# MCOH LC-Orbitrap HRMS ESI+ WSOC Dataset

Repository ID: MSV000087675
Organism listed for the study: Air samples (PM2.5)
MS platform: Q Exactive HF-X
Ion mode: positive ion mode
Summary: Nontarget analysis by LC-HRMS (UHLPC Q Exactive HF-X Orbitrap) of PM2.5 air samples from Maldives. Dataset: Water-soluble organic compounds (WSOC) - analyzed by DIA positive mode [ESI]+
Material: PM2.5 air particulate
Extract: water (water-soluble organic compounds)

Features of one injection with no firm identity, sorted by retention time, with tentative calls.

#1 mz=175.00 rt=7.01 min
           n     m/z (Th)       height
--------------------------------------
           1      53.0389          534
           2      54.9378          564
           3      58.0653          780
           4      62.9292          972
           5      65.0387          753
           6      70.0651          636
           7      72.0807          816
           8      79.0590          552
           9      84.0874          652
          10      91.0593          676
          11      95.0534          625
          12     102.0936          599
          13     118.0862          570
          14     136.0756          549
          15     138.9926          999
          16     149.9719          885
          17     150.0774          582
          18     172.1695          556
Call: Likely inorganic or metal-containing ion. This scan alone may not settle the call.

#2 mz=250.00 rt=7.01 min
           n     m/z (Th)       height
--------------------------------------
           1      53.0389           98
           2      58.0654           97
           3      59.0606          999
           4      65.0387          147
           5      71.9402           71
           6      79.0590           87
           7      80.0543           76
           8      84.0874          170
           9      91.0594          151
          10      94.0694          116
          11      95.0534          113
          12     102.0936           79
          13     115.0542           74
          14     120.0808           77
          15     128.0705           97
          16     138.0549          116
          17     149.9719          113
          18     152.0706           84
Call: Likely inorganic or metal-containing ion. This scan alone may not settle the call.

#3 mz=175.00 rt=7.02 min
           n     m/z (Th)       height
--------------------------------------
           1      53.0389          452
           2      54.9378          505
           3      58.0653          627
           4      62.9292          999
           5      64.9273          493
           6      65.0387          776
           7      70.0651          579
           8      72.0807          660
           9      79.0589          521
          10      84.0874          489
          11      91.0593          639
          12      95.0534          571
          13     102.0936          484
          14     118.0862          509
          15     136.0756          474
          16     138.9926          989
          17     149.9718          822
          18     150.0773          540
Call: Likely inorganic or metal-containing ion. This scan alone may not settle the call.

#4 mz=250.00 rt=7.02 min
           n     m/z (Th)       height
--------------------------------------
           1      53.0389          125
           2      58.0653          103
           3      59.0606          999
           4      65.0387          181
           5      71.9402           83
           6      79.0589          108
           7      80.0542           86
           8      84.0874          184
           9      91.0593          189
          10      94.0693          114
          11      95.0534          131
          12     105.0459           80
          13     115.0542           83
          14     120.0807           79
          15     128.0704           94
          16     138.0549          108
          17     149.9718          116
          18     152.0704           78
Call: Likely inorganic or metal-containing ion. This scan alone may not settle the call.

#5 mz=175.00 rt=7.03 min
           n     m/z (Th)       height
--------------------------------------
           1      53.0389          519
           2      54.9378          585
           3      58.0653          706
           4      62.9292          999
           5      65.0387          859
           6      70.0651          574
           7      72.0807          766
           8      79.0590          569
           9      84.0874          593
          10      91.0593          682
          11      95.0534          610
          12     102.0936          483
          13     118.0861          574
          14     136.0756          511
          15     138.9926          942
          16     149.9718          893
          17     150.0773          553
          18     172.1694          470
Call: Likely inorganic or metal-containing ion. This scan alone may not settle the call.

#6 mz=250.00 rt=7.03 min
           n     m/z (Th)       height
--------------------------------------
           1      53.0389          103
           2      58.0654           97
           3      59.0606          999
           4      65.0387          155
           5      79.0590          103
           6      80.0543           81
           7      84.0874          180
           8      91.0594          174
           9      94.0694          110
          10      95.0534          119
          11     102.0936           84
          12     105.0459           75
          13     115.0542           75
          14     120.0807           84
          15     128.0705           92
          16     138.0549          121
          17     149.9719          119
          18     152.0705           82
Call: Likely inorganic or metal-containing ion. This scan alone may not settle the call.

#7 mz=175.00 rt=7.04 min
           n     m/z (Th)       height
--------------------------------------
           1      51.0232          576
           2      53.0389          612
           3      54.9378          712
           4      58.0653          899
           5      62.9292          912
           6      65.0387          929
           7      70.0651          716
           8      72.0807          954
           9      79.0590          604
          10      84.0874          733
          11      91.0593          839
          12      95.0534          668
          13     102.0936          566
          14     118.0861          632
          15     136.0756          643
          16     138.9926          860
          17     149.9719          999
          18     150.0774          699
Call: Likely inorganic or metal-containing ion. This scan alone may not settle the call.

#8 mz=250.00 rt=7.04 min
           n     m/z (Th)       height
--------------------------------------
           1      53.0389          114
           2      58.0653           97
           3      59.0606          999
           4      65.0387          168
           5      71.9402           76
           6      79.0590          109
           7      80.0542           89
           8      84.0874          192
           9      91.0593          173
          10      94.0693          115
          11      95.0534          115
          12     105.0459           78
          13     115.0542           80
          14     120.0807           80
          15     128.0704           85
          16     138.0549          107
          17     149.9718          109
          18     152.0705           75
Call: Likely inorganic or metal-containing ion. This scan alone may not settle the call.

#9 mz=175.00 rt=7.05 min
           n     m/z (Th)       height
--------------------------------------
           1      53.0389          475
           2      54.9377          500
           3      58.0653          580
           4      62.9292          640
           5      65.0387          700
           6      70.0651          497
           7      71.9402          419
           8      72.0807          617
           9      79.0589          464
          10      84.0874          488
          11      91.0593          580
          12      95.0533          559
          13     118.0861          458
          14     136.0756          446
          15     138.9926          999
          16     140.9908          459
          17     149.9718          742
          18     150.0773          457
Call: Likely inorganic or metal-containing ion. This scan alone may not settle the call.

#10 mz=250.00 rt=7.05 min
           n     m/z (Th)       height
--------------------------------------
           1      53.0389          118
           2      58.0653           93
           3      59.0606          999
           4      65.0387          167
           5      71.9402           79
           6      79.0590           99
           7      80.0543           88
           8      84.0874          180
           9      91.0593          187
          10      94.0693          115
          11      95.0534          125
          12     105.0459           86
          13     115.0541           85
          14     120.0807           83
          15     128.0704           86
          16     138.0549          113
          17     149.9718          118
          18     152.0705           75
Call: Likely inorganic or metal-containing ion. This scan alone may not settle the call.

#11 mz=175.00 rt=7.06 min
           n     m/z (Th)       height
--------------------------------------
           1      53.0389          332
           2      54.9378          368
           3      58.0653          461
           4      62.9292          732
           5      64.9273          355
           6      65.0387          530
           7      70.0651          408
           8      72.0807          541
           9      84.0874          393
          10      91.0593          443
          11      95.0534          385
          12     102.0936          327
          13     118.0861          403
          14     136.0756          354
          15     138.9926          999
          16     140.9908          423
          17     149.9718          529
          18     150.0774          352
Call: Likely inorganic or metal-containing ion. This scan alone may not settle the call.

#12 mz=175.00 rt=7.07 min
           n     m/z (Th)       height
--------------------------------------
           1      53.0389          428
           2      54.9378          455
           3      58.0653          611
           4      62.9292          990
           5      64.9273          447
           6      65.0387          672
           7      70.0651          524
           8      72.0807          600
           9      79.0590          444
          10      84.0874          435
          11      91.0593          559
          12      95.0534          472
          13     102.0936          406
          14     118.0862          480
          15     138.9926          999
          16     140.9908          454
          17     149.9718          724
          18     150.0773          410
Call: Likely inorganic or metal-containing ion. This scan alone may not settle the call.

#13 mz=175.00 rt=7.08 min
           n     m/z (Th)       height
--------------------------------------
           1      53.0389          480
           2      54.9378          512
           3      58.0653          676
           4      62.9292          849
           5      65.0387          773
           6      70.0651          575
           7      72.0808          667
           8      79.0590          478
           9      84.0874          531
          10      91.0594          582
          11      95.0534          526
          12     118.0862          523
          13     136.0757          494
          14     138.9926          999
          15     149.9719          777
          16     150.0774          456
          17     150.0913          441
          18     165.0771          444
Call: Likely inorganic or metal-containing ion. This scan alone may not settle the call.

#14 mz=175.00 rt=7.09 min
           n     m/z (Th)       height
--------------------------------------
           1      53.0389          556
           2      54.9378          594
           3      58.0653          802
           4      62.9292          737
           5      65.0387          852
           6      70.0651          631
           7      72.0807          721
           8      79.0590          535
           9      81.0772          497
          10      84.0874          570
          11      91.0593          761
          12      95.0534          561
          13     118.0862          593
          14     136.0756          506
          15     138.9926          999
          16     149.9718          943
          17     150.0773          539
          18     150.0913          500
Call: Likely inorganic or metal-containing ion. This scan alone may not settle the call.

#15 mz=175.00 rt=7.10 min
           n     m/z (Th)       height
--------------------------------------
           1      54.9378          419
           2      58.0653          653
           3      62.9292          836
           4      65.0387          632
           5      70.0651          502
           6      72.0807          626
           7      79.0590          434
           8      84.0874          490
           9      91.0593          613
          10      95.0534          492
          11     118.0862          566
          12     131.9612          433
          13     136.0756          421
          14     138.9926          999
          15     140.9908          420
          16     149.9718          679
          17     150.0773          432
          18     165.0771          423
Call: Likely inorganic or metal-containing ion. This scan alone may not settle the call.

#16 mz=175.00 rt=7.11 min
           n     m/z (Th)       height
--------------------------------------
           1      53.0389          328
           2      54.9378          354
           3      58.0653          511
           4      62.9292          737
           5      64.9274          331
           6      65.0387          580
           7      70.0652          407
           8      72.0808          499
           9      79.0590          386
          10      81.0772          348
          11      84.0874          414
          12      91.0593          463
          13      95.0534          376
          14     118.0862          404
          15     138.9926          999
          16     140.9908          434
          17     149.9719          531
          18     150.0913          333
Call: Likely inorganic or metal-containing ion. This scan alone may not settle the call.

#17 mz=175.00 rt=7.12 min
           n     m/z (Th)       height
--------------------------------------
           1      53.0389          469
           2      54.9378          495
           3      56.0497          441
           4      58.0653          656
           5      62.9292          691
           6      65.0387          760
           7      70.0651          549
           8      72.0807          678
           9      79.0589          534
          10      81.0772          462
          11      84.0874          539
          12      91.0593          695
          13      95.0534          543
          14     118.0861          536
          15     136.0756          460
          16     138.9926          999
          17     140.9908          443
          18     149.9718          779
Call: Likely inorganic or metal-containing ion. This scan alone may not settle the call.

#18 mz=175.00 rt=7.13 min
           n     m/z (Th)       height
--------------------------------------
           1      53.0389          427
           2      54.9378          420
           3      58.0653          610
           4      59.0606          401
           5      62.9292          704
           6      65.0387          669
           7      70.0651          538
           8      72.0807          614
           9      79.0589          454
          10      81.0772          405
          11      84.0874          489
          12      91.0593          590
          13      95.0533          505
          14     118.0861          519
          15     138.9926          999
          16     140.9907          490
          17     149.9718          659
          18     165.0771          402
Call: Likely inorganic or metal-containing ion. This scan alone may not settle the call.

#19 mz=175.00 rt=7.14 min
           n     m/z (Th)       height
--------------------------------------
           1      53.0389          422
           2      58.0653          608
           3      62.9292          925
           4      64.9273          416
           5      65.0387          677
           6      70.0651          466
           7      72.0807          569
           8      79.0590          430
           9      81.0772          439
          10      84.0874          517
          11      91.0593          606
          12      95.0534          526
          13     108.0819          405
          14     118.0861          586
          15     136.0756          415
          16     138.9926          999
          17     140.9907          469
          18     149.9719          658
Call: Likely inorganic or metal-containing ion. This scan alone may not settle the call.

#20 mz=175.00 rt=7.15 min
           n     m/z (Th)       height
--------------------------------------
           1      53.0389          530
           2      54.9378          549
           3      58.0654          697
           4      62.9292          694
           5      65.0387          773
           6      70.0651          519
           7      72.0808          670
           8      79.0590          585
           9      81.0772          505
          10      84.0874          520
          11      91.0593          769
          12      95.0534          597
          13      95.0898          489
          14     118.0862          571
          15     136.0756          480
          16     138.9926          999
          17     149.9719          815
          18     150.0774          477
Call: Likely inorganic or metal-containing ion. This scan alone may not settle the call.

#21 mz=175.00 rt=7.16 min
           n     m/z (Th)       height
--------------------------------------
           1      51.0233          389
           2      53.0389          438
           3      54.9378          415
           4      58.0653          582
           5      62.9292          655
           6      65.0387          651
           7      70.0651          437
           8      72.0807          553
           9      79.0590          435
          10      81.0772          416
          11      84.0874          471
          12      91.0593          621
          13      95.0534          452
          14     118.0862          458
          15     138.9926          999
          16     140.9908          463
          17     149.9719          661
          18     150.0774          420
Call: Likely inorganic or metal-containing ion. This scan alone may not settle the call.

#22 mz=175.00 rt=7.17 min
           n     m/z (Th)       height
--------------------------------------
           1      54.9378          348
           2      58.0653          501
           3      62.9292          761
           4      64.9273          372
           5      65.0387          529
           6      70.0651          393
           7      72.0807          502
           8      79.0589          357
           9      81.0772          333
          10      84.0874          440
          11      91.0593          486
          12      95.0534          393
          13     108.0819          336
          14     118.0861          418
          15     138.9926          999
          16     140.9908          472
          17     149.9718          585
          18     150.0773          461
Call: Likely inorganic or metal-containing ion. This scan alone may not settle the call.

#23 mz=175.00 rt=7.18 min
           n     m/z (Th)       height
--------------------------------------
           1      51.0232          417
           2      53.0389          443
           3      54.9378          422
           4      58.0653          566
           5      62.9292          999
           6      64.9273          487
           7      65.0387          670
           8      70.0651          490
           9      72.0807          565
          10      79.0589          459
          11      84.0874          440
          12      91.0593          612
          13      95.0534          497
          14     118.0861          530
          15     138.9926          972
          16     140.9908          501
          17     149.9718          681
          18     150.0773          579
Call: Likely inorganic or metal-containing ion. This scan alone may not settle the call.

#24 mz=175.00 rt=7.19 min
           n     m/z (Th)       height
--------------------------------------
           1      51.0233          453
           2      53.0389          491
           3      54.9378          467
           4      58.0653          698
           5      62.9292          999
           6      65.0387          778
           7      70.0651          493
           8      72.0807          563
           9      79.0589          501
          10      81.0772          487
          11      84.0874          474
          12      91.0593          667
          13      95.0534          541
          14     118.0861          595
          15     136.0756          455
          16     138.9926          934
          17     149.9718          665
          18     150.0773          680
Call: Likely inorganic or metal-containing ion. This scan alone may not settle the call.

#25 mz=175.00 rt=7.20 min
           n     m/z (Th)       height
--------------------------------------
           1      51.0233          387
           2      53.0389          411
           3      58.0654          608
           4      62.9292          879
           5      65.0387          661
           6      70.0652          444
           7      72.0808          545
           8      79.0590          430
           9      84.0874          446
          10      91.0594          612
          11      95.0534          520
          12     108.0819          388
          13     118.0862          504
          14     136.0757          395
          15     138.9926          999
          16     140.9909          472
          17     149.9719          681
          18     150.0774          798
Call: Likely inorganic or metal-containing ion. This scan alone may not settle the call.
